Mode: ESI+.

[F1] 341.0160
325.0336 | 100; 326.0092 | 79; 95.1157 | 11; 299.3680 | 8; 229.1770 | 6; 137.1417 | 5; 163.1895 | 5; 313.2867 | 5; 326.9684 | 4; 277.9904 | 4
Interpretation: Ion formula probably C14H14ClN2O2S2+. This scan alone may not settle the call. Observed at 56.5 min.

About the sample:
Species: Homo sapiens
MS platform: LTQ Orbitrap Velos
Study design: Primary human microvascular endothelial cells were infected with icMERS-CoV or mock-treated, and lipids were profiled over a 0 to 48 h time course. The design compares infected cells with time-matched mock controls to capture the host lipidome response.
Extract: MPLEx chloroform phase (lipids)
Method: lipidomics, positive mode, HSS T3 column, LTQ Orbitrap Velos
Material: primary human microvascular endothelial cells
Treatment: icMERS-CoV infection
Time: 36 h
Title: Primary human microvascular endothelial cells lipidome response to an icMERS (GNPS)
